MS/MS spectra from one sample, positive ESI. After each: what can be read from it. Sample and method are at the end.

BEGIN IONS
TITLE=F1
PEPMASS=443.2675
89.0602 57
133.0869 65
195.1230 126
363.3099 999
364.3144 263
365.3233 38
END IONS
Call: [M+H]+ of C20H42O8S; a weak lead is CCCCCCCCCCCCOCCOCCOCCOCCOS(=O)(=O)O or something close to it. A better scan would help confirm this. tR 348 s.
Candidates for C20H42O8S [M+H]+, with the chance of each: CCCCCCCCCCCCOCCOCCOCCOCCOS(=O)(=O)O (0.53) | other (0.47)
Assigned peaks: m/z 89.0602 C4H9O2+ | m/z 133.0869 C6H13O3+ | m/z 195.1230 C8H19O5+ | m/z 363.3099 C20H43O5+ loss of SO3

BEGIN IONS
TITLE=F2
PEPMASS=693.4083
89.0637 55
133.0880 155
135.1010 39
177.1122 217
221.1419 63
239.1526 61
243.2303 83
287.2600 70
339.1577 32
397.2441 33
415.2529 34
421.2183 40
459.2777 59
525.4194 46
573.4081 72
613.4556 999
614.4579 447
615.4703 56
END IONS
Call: Tentative composition C31H65O14S+. tR 344 s.
Candidates for C31H64O14S [M+H]+, with the chance of each: CCCCCCCCCCCOCCOCCOCCOCCOCCOCCOCCOCCOCCOCCOS(=O)(=O)O (in silico) (0.17) | other (0.83)
Assigned peaks: m/z 177.1122 C8H17O4+ | m/z 243.2303 C15H31O2+ | m/z 287.2600 C17H35O3+ | m/z 459.2777 C20H43O11+ | m/z 613.4556 C31H65O11+ loss of SO3

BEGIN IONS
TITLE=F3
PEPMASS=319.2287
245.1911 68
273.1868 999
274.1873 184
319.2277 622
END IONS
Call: Ion formula C20H31O3+; adduct and structure open. A better scan would help confirm this. tR 353 s.

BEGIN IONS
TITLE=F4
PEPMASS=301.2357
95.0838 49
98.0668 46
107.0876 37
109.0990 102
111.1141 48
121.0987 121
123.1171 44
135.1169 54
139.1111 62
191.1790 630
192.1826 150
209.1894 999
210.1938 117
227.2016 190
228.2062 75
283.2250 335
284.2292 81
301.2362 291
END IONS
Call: Ion C17H33O4+, likely [M+H]+ of C17H32O4; structure open. Class: Glycerolipids. tR 360 s.
Assigned peaks: m/z 123.1171 C9H15+ loss of C8H18O4 | m/z 135.1169 C10H15+ loss of C7H18O4 | m/z 139.1111 C9H15O+ loss of C8H18O3 | m/z 191.1790 C14H23+ loss of C3H10O4 | m/z 209.1894 C14H25O+ loss of C3H8O3 | m/z 227.2016 C14H27O2+ loss of C3H6O2 | m/z 283.2250 C17H31O3+ loss of H2O | m/z 301.2362 precursor

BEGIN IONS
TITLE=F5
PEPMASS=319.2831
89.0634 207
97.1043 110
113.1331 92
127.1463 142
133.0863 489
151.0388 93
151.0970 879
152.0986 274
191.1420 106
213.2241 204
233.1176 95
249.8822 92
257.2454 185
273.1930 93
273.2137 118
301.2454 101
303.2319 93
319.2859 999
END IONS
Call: Ion C18H39O4+, likely [M+H]+ of C18H38O4; structure open. tR 345 s.

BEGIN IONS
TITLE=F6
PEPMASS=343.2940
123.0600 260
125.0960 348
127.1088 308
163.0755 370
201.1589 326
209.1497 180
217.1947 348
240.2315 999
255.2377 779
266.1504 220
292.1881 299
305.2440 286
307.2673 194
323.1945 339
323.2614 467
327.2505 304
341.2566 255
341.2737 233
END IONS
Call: Tentative composition C19H39N2O3+. Some main peaks are unassigned, so the spectrum may be mixed. tR 353 s.

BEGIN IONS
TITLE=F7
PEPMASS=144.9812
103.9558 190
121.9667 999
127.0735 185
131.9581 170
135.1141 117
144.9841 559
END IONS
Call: Likely inorganic or metal-containing ion. tR 356 s.

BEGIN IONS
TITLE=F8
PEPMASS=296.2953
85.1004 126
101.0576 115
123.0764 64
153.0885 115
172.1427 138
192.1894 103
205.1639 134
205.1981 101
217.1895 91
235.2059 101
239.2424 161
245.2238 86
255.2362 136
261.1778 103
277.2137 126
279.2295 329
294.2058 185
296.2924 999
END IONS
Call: Tentative composition C19H38NO+. A better scan would help confirm this. Some main peaks are unassigned, so the spectrum may be mixed. tR 354 s.

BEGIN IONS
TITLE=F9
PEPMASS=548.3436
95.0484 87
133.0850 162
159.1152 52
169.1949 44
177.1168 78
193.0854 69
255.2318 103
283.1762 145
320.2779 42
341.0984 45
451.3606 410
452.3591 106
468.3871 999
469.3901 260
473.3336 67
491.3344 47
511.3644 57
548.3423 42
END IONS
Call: Tentative composition C24H54NO10S+. tR 361 s.

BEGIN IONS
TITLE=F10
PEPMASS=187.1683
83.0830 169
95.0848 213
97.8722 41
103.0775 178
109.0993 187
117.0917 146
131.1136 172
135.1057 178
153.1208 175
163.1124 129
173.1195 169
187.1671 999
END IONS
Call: By mass alone: 117.0917 C6H13O2+. No formula scored well. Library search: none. tR 348 s.

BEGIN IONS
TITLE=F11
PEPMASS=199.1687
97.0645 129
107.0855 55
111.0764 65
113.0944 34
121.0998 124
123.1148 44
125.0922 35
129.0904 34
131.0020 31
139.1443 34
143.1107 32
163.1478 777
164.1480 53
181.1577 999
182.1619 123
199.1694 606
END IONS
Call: Likely gamma-Dodecalactone, CCCCCCCCC1CCC(=O)O1 or a close isomer (C12H22O2, [M+H]+). Class: Lactones. tR 348 s.
Candidates for C12H22O2 [M+H]+, with the chance of each: 5-Dodecanolide, CCCCCCCC1CCCC(=O)O1 (0.30) | gamma-Dodecalactone, CCCCCCCCC1CCC(=O)O1 (0.09) | 7-Hexyloxepan-2-one, CCCCCCC1CCCCC(=O)O1 (0.09) | other (0.52)
Assigned peaks: m/z 97.0645 C6H9O+ loss of C6H14O | m/z 107.0855 C8H11+ loss of C4H12O2 | m/z 121.0998 C9H13+ loss of C3H10O2 | m/z 163.1478 C12H19+ loss of 2 H2O | m/z 181.1577 C12H21O+ loss of H2O | m/z 199.1694 precursor

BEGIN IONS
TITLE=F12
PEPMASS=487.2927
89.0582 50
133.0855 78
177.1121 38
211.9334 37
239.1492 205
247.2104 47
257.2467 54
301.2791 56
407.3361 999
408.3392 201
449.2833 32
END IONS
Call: [M+H]+ of C22H46O9S; a weak lead is C12-alkyl-5-ethoxy-sulfate, CCCCCCCCCCCCOCCOCCOCCOCCOCCOS(=O)(=O)O or something close to it. Class: Organic sulfuric acids and derivatives. This ion alone may not settle the call. tR 357 s.
Assigned peaks: m/z 133.0855 C6H13O3+ | m/z 239.1492 C10H23O6+ | m/z 247.2104 C14H31OS+ | m/z 257.2467 C16H33O2+ | m/z 407.3361 C22H47O6+ loss of SO3

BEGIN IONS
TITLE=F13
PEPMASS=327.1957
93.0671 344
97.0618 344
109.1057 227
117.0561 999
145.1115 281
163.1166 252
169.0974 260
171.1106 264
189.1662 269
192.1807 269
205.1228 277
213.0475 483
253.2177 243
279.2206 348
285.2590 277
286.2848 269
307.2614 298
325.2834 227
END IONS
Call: Tentative composition C18H31O3S+. A better scan would help confirm this. Some main peaks are unassigned, so the spectrum may be mixed. tR 354 s.

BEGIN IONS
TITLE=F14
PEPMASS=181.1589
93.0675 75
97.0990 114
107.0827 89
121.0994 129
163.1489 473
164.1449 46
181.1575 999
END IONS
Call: Ion formula C12H21O+; adduct and structure open. A better scan would help confirm this. tR 349 s.
Assigned peaks: m/z 163.1489 C12H19+ loss of H2O | m/z 181.1575 precursor

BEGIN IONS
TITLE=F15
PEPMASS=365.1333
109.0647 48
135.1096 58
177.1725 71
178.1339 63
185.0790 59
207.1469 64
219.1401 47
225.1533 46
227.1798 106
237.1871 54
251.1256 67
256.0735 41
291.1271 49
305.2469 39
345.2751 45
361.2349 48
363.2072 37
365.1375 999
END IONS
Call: Tentative composition C20H22NaO5+. This ion alone may not settle the call. tR 361 s.

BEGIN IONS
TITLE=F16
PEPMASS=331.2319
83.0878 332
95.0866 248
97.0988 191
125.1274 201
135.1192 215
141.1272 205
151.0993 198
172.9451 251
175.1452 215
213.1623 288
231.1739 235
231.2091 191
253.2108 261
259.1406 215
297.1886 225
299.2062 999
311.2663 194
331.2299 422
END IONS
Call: Tentative composition C18H35O3S+. A better scan would help confirm this. Some main peaks are unassigned, so the spectrum may be mixed. tR 353 s.

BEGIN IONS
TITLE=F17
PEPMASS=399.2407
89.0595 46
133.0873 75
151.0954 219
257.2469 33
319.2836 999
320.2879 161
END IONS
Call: [M+H]+ of C18H38O7S; a weak lead is 2-[2-(2-dodecoxyethoxy)ethoxy]ethyl hydrogen sulfate, CCCCCCCCCCCCOCCOCCOCCOS(=O)(=O)O or something close to it. Class: Organic sulfuric acids and derivatives. tR 346 s.
Candidates for C18H38O7S [M+H]+, with the chance of each: 2-[2-(2-dodecoxyethoxy)ethoxy]ethyl hydrogen sulfate, CCCCCCCCCCCCOCCOCCOCCOS(=O)(=O)O (0.56) | other (0.44)
Assigned peaks: m/z 89.0595 C4H9O2+ | m/z 151.0954 C6H15O4+ | m/z 319.2836 C18H39O4+ loss of SO3

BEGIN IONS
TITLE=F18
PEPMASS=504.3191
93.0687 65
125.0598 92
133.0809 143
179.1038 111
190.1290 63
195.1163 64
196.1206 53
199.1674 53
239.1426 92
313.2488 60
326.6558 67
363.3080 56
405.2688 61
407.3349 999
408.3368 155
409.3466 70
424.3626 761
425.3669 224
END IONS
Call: [M+NH4]+ of C22H46O9S; a weak lead is C12-alkyl-5-ethoxy-sulfate, CCCCCCCCCCCCOCCOCCOCCOCCOCCOS(=O)(=O)O or something close to it. tR 355 s.

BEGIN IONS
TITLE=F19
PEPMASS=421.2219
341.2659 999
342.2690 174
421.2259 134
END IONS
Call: Likely 2-[2-(2-dodecoxyethoxy)ethoxy]ethyl hydrogen sulfate, CCCCCCCCCCCCOCCOCCOCCOS(=O)(=O)O or a close isomer (C18H38O7S, [M+Na]+). tR 346 s.
Candidates for C18H38O7S [M+Na]+, with the chance of each: 2-[2-(2-dodecoxyethoxy)ethoxy]ethyl hydrogen sulfate, CCCCCCCCCCCCOCCOCCOCCOS(=O)(=O)O (0.73) | other (0.27)
Assigned peaks: m/z 341.2659 C18H38NaO4+ loss of SO3 | m/z 421.2259 precursor

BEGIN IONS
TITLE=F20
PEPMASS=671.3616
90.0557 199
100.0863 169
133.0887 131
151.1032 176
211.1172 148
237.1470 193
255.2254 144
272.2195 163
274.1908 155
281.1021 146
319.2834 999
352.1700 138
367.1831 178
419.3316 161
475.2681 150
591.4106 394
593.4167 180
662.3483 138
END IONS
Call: Ion C29H60NaO13S+, likely [M+Na]+ of C29H60O13S; structure open. This ion alone may not settle the call. tR 346 s.
Assigned peaks: m/z 211.1172 C8H19O6+ | m/z 281.1021 C14H17O6+ | m/z 319.2834 C18H39O4+ | m/z 419.3316 C27H47OS+ | m/z 475.2681 C22H44NaO7S+ loss of C7H16O6 | m/z 591.4106 C29H60NaO10+ loss of SO3

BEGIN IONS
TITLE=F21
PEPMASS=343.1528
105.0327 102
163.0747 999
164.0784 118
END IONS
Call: [M+H]+ of C20H22O5; best candidate, uncertain: Di(propylene glycol) dibenzoate, CC(COCC(C)OC(=O)c1ccccc1)OC(=O)c1ccccc1. tR 358 s.
Candidates for C20H22O5 [M+H]+, with the chance of each: Di(propylene glycol) dibenzoate, CC(COCC(C)OC(=O)c1ccccc1)OC(=O)c1ccccc1 (0.61) | 2-(2-benzoyloxypropoxy)propyl benzoate, CC(COC(=O)c1ccccc1)OCC(C)OC(=O)c1ccccc1 (0.11) | 3-(3-benzoyloxypropoxy)propyl benzoate, O=C(OCCCOCCCOC(=O)c1ccccc1)c1ccccc1 (0.10) | 2-(1-benzoyloxypropan-2-yloxy)propyl benzoate, CC(COC(=O)c1ccccc1)OC(C)COC(=O)c1ccccc1 (0.09) | other (0.09)
Assigned peaks: m/z 105.0327 C7H5O+ | m/z 163.0747 C10H11O2+ loss of C10H12O3

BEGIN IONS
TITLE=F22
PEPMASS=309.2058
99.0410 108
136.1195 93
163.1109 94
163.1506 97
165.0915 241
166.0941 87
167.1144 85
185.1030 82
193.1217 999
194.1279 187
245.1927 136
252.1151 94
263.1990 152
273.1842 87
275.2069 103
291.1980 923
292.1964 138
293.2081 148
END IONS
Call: Ion C18H29O4+, likely [M+H]+ of C18H28O4; structure open. tR 348 s.

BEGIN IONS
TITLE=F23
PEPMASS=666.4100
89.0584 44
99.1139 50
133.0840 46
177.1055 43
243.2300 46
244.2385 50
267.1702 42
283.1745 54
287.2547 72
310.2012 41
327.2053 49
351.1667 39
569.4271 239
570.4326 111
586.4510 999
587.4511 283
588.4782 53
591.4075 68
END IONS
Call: Tentative composition C29H64NO13S+. tR 344 s.

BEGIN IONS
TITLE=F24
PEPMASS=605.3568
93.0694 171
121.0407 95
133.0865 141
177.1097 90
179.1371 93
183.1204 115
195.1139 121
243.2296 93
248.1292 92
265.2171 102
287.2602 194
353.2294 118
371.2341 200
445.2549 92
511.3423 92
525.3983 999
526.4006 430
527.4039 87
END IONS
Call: Ion C27H57O12S+, likely [M+H]+ of C27H56O12S; structure open. Class: Organic sulfuric acids and derivatives. A better scan would help confirm this. tR 344 s.
Candidates for C27H56O12S [M+H]+, with the chance of each: CCCCCCCCCCCOCCOCCOCCOCCOCCOCCOCCOCCOS(=O)(=O)O (in silico) (0.17) | other (0.83)
Assigned peaks: m/z 93.0694 C7H9+ | m/z 133.0865 C6H13O3+ | m/z 183.1204 C11H19S+ | m/z 243.2296 C15H31O2+ | m/z 265.2171 C17H29O2+ | m/z 525.3983 C27H57O9+ loss of SO3

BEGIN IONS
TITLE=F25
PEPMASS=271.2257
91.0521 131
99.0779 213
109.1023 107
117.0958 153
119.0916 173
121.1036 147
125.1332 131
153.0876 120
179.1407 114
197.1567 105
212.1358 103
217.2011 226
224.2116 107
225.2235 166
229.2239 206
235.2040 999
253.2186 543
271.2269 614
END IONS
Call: Ion C16H31O3+, likely [M+H]+ of C16H30O3; structure open. tR 351 s.

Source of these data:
Species: Homo sapiens
Instrument: maXis
Study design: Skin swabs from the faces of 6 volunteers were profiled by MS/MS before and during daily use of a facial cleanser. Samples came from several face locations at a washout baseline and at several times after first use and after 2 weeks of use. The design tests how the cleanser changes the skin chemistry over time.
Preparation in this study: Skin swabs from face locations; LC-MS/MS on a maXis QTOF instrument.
Treatment: Colgate facial cleanser
Time: day 1, 24 hours after first use
Material: facial skin swab
Title: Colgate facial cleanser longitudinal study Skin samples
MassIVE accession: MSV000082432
